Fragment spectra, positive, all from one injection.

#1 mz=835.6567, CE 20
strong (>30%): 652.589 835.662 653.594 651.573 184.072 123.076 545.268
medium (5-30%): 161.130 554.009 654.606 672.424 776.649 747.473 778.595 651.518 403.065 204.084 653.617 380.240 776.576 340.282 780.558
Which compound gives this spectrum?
Probably SM 42:2;O2, C47H93N2O6P, as [M+Na]+. This ion alone may not settle the call. Confidence 0.81. Retention time: 13.1 min.

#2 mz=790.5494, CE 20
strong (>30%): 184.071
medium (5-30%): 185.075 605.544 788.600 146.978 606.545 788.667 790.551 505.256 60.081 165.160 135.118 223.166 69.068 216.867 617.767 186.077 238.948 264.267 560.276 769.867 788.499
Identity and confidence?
Tentatively the lipid PS 36:1 (C42H80NO10P, [M+H]+). Confidence 0.58. Retention time: 13.1 min.
Assigned peaks: 60.081 C3H10N+ | 69.068 C5H9+ | 184.071 C5H15NO4P+ | 223.166 C14H23O2+ | 264.267 C18H34N+ | 505.256 C24H42O9P+ | 606.545 C38H72NO4+ | 790.551 C42H81NO10P+ precursor

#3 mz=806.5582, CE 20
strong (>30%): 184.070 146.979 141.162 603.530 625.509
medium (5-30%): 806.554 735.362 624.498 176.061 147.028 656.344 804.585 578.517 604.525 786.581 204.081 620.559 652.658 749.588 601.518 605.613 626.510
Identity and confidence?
Tentatively the lipid PC 38:6 (C46H80NO8P, [M+H]+). A better scan would help confirm this. Confidence 0.64. Retention time: 13.1 min.
Assigned peaks: 141.162 C10H21+ | 147.028 C5H7O5+ | 204.081 C15H10N+ | 601.518 C39H69O4+ | 620.559 C39H74NO4+

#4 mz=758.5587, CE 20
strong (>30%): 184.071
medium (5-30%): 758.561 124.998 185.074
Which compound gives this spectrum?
Tentatively the lipid PC 34:2 (C42H80NO8P, [M+H]+). Confidence 0.54. Retention time: 13.1 min.
Assigned peaks: 124.998 C2H6O4P+ | 184.071 C5H15NO4P+ | 758.561 C42H81NO8P+ precursor

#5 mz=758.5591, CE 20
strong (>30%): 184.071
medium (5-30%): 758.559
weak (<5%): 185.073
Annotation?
Tentatively the lipid PC 34:2 (C42H80NO8P, [M+H]+). Confidence 0.54. Retention time: 13.1 min.
Assigned peaks: 184.071 C5H15NO4P+ | 758.559 C42H81NO8P+ precursor

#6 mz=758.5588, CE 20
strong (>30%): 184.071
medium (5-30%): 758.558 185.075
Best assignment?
Tentatively the lipid PC 34:2 (C42H80NO8P, [M+H]+). Confidence 0.54. Retention time: 13.1 min.
Assigned peaks: 184.071 C5H15NO4P+ | 758.558 C42H81NO8P+ precursor

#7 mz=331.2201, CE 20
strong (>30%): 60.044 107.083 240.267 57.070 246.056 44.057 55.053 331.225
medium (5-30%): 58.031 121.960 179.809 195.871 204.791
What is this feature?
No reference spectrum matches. No formula scored well. Small ions: 60.044 C2H6NO+, 57.070 C4H9+, 55.053 C4H7+. Retention time: 13.1 min.

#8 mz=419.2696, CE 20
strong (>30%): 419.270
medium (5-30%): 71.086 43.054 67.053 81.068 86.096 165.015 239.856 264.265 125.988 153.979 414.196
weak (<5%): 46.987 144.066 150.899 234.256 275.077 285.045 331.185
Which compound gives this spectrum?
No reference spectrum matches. No formula scored well. Small ions: 86.096 C5H12N+, 71.086 C5H11+, 43.054 C3H7+. Retention time: 13.1 min.

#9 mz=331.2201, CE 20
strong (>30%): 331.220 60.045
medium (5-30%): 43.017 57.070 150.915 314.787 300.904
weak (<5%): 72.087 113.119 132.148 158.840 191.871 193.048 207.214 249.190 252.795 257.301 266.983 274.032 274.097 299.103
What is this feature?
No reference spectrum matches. No formula scored well. Small ions: 132.148 C6H18N3+, 60.045 C2H6NO+, 57.070 C4H9+, 43.017 C2H3O+. Retention time: 13.1 min.

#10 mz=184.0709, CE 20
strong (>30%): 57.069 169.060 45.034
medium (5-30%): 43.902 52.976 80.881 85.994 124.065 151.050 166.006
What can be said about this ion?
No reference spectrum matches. Formula candidates: C7H10N3O3+ (54% of fragment height); C5H15NO4P+ (62% of fragment height). Small ions: 57.069 C4H9+, 45.034 C2H5O+. Retention time: 13.1 min.

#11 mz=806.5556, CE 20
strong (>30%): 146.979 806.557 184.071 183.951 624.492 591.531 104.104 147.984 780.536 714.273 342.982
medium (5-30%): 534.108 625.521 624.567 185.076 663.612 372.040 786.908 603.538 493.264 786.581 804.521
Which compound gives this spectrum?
Ion formula C46H81NO8P+; adduct and structure open. A better scan would help confirm this. Retention time: 13.1 min.

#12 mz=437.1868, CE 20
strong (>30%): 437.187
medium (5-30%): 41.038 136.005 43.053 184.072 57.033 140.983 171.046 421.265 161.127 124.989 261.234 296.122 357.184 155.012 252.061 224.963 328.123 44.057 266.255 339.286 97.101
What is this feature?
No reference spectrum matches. No formula scored well. Small ions: 97.101 C7H13+, 57.033 C3H5O+, 43.053 C3H7+, 41.038 C3H5+. Retention time: 13.1 min.

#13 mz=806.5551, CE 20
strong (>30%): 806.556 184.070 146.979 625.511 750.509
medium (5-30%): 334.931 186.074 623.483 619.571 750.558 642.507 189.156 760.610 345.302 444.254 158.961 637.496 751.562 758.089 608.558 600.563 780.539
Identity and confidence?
Tentatively the lipid PC 38:6 (C46H80NO8P, [M+H]+). A better scan would help confirm this. Confidence 0.60. Retention time: 13.1 min.
Assigned peaks: 184.070 C5H15NO4P+ | 186.074 C8H12NO4+ | 608.558 C38H74NO4+ | 619.571 C44H75O+ | 750.509 C42H73NO8P+ (C4H8 lost) | 751.562 C44H80O7P+ (C2HNO lost) | 806.556 C46H81NO8P+ precursor

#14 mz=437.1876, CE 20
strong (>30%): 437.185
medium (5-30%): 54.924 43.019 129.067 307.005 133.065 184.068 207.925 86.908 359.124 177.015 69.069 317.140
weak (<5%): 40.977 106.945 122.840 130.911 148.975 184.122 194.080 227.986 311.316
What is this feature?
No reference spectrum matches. No formula scored well. Small ions: 69.069 C5H9+, 43.019 C2H3O+. Retention time: 13.1 min.

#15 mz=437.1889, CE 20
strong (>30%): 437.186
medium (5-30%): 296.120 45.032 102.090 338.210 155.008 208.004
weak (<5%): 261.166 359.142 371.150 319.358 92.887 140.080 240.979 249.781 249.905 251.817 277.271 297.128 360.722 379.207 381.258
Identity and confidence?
Ion formula probably C24H30NaO6+. This ion alone may not settle the call. Confidence 0.76. Retention time: 13.1 min.
Assigned peaks: 45.032 C2H5O+ | 359.142 C18H24NaO6+ (C6H6 lost) | 371.150 C21H23O6+ (C3H7Na lost) | 437.186 C24H30NaO6+ precursor

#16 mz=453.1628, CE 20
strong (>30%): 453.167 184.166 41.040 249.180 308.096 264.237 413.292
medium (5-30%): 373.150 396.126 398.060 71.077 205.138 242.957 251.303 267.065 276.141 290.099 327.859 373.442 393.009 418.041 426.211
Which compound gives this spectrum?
Ion formula probably C24H30KO6+. This ion alone may not settle the call. Retention time: 13.1 min.

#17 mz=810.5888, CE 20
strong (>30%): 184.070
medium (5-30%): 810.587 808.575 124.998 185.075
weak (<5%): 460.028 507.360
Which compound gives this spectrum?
Tentatively the lipid PC 38:4 (C46H84NO8P, [M+H]+). A better scan would help confirm this. Confidence 0.69. Retention time: 13.1 min.
Assigned peaks: 124.998 C2H6O4P+ | 184.070 C5H15NO4P+ | 810.587 C46H85NO8P+ precursor

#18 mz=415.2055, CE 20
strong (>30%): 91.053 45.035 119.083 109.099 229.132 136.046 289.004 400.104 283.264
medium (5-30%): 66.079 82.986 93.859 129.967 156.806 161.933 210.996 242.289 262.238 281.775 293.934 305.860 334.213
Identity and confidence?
Ion formula probably C24H31O6+. A better scan would help confirm this. Much of the strong signal is not assigned to this ion. Retention time: 13.1 min.

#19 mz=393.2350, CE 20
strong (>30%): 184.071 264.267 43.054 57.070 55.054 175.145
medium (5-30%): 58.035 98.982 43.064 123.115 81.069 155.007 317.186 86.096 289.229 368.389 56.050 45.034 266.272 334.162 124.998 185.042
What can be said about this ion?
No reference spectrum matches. No formula scored well. Small ions: 86.096 C5H12N+, 57.070 C4H9+, 56.050 C3H6N+, 55.054 C4H7+, 45.034 C2H5O+, 43.054 C3H7+. The spectrum may be mixed. Retention time: 13.1 min.

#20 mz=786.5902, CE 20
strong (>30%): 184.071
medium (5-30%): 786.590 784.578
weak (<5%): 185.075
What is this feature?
Ion formula probably C44H85NO8P+. Class: Glycerophospholipids. A better scan would help confirm this. Confidence 0.89. Retention time: 13.1 min.
Assigned peaks: 184.071 C5H15NO4P+ | 786.590 C44H85NO8P+ precursor

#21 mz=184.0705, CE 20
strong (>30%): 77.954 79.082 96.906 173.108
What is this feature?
Ion formula probably C5H15NO4P+. Possibly formed in the source. Much of the strong signal is not assigned to this ion. Retention time: 13.1 min.

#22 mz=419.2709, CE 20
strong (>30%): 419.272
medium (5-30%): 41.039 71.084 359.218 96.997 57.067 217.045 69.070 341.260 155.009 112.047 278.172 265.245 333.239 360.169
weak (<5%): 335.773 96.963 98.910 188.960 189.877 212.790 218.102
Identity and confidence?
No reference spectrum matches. No formula scored well. Small ions: 71.084 C5H11+, 69.070 C5H9+, 41.039 C3H5+. Retention time: 13.1 min.

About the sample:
Organism or sample type: Homo sapiens
Instrument: Bruker TIMS tof MS
Material: urine
Extract: FASP filtrate
Run details: factor: Metabolite peak Area; sample source: Urine
Study: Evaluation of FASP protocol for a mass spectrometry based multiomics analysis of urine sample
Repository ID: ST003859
